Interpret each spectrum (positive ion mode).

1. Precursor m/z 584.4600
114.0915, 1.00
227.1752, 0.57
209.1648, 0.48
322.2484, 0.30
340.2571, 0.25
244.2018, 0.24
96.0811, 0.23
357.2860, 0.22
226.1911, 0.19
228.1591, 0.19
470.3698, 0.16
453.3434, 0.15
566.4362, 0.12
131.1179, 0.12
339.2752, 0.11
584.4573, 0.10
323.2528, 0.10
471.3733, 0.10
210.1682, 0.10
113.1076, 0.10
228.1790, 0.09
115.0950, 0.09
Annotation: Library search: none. No formula scored well. Small ions: 131.1179 C6H15N2O+, 114.0915 C6H12NO+, 113.1076 C6H13N2+, 96.0811 C6H10N+. Retention 98 s.

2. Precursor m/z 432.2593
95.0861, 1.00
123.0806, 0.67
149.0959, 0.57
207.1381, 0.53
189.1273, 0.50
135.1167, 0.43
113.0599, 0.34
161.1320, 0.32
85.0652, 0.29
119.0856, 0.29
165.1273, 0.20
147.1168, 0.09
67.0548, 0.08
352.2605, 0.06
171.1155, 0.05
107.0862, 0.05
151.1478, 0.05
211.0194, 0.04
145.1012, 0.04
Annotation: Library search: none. No formula scored well. Small ions: 165.1273 C11H17O+, 149.0959 C10H13O+, 147.1168 C11H15+, 135.1167 C10H15+, 123.0806 C8H11O+, 119.0856 C9H11+, 113.0599 C6H9O2+, 107.0862 C8H11+, 95.0861 C7H11+, 85.0652 C5H9O+, 67.0548 C5H7+. Retention 99 s.

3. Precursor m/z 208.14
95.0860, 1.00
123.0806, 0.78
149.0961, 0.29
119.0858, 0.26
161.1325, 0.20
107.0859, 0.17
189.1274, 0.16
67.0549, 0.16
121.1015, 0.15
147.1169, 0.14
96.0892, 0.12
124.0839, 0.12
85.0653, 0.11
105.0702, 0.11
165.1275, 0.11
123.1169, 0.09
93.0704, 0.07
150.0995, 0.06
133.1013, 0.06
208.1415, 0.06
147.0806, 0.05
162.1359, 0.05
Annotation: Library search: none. No formula scored well. Retention 99 s.

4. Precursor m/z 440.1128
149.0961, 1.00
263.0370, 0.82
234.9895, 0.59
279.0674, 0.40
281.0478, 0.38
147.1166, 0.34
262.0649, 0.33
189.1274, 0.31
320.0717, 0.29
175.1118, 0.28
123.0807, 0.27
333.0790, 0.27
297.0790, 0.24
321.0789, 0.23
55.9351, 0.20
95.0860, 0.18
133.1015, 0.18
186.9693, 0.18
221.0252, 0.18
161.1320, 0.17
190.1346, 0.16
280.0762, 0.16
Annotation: Reads as iron adduct ion (FeC16H31NO7Cl+). Retention 99 s.

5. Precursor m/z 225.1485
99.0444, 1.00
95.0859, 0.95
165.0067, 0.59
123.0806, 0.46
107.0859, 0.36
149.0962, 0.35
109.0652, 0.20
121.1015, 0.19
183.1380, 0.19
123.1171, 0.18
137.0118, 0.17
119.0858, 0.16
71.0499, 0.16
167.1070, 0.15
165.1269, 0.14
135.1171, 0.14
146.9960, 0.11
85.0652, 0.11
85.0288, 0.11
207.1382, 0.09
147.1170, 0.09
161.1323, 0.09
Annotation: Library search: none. No formula scored well. Small ions: 167.1070 C10H15O2+, 161.1323 C12H17+, 149.0962 C10H13O+, 147.1170 C11H15+, 135.1171 C10H15+, 123.1171 C9H15+, 123.0806 C8H11O+, 119.0858 C9H11+, 109.0652 C7H9O+, 107.0859 C8H11+, 99.0444 C5H7O2+, 95.0859 C7H11+, 85.0652 C5H9O+, 85.0288 C4H5O2+. Retention 100 s.

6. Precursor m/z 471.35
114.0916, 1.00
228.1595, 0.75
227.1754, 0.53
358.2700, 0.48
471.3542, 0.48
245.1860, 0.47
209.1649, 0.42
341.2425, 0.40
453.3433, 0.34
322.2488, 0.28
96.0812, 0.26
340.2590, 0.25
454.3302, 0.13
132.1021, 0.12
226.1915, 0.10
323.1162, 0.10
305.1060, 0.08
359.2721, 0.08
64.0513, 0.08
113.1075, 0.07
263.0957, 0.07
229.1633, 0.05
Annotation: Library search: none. No formula scored well. Small ions: 132.1021 C6H14NO2+, 114.0916 C6H12NO+, 113.1075 C6H13N2+, 96.0812 C6H10N+. Retention 100 s.

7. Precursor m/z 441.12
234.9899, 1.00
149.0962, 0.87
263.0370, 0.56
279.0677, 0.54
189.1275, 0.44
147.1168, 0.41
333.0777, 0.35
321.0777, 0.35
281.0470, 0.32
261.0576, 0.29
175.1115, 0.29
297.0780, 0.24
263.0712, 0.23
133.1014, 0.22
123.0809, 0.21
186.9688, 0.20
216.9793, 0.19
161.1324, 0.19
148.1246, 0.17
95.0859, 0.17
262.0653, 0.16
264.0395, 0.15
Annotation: Reads as iron adduct ion (FeC17H27N3O7+). Retention 100 s.

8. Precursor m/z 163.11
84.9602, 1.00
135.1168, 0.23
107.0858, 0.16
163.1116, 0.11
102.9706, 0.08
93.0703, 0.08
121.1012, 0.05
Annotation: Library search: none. No formula scored well. Small ions: 135.1168 C10H15+, 107.0858 C8H11+, 93.0703 C7H9+. Retention 101 s.

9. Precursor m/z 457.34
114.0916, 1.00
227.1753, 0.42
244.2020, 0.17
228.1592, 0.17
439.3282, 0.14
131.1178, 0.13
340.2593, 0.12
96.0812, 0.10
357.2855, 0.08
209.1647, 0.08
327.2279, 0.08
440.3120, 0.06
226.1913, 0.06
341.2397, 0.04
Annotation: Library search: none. No formula scored well. Small ions: 131.1178 C6H15N2O+, 114.0916 C6H12NO+, 96.0812 C6H10N+. Retention 101 s.

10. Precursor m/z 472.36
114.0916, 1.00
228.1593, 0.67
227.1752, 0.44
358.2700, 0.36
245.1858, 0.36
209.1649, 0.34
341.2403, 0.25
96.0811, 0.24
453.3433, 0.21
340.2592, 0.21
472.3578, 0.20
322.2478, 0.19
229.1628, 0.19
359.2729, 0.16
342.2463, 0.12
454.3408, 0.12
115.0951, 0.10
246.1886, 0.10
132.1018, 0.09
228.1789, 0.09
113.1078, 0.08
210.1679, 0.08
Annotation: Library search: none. No formula scored well. Small ions: 132.1018 C6H14NO2+, 114.0916 C6H12NO+, 113.1078 C6H13N2+, 96.0811 C6H10N+. Retention 101 s.

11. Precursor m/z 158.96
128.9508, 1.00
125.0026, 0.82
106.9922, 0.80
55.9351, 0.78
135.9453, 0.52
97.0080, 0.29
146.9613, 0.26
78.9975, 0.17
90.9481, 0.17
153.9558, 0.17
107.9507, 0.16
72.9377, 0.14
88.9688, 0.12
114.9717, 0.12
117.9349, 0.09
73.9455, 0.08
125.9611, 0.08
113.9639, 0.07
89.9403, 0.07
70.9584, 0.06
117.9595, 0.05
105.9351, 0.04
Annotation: Likely inorganic or metal-containing ion. Retention 101 s.

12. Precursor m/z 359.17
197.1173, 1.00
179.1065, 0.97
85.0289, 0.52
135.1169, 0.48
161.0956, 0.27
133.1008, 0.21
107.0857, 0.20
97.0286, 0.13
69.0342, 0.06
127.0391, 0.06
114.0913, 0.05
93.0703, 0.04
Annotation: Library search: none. No formula scored well. Small ions: 135.1169 C10H15+, 127.0391 C6H7O3+, 107.0857 C8H11+, 97.0286 C5H5O2+, 85.0289 C4H5O2+. Retention 102 s.

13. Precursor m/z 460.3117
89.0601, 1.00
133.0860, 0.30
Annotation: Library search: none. No formula scored well. Small ions: 133.0860 C6H13O3+, 89.0601 C4H9O2+. Possible markers: 133.0860 (polyethylene glycol unit), 89.0601 (polyethylene glycol unit). Retention 102 s.

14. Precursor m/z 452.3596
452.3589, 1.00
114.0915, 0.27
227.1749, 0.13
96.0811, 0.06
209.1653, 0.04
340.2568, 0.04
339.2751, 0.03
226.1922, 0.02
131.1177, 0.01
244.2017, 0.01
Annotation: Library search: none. No formula scored well. Small ions: 114.0915 C6H12NO+, 96.0811 C6H10N+. Retention 103 s.

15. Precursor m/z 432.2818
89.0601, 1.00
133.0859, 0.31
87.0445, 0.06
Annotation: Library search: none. No formula scored well. Small ions: 133.0859 C6H13O3+, 89.0601 C4H9O2+, 87.0445 C4H7O2+. Possible markers: 133.0859 (polyethylene glycol unit), 89.0601 (polyethylene glycol unit). Retention 103 s.

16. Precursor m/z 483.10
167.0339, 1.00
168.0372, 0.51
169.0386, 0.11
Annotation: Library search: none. No formula scored well. Retention 105 s.

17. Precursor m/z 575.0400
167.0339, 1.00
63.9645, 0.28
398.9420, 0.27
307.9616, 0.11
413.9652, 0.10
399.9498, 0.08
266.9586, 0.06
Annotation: Likely inorganic or metal-containing ion. Retention 106 s.

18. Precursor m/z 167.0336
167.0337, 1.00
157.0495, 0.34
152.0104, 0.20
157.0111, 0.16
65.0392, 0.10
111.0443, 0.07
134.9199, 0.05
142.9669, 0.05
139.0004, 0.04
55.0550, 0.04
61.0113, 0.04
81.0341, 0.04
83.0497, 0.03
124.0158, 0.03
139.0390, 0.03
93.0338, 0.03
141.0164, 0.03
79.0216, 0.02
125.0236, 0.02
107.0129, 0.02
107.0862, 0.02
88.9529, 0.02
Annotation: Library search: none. No formula scored well. Small ions: 139.0390 C7H7O3+, 125.0236 C6H5O3+, 111.0443 C6H7O2+, 93.0338 C6H5O+, 83.0497 C5H7O+, 81.0341 C5H5O+, 65.0392 C5H5+. Retention 106 s.

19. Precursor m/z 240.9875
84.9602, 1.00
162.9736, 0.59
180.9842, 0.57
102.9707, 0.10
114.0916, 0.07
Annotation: Likely inorganic or metal-containing ion. Retention 107 s.

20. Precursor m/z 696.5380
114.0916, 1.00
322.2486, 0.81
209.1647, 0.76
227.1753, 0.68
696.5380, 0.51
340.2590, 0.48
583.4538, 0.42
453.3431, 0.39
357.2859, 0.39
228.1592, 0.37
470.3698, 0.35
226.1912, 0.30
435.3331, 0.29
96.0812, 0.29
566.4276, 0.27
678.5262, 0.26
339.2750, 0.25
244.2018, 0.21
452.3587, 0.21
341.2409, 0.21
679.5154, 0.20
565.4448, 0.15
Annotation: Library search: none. No formula scored well. Small ions: 114.0916 C6H12NO+, 96.0812 C6H10N+. Retention 108 s.

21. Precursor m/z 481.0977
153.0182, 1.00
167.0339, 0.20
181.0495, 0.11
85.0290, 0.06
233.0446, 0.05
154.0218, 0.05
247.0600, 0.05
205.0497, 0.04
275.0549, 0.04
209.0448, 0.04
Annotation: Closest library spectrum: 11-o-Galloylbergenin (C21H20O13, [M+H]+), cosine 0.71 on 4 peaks; too weak to name it. No formula scored well. Small ions: 85.0290 C4H5O2+. Retention 108 s.

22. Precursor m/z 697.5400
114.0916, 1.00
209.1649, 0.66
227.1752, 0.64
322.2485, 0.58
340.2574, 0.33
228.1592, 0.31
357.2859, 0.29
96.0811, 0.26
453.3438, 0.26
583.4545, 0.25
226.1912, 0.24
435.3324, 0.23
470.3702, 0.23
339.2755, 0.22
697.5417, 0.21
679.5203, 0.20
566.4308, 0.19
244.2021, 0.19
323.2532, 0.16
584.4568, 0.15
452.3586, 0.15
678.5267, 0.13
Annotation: Ion C36H70N7O6+, likely [M+H]+ of C36H69N7O6; structure open. The selected precursor is its M+1 isotope peak. Retention 109 s.

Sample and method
Organism: Euphorbiaceae
Acquired on: Q-Exactive Plus
Preparation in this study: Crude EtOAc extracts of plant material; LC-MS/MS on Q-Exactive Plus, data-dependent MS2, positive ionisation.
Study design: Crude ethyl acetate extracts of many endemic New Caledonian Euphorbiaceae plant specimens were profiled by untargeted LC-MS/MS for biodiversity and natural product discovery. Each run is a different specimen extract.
Extract: ethyl acetate
Material: plant crude extract
Setting: New Caledonia
Method: Q-Exactive Plus, ddMS2, positive mode
Study: New Caledonian Euphorbiaceae part2
MassIVE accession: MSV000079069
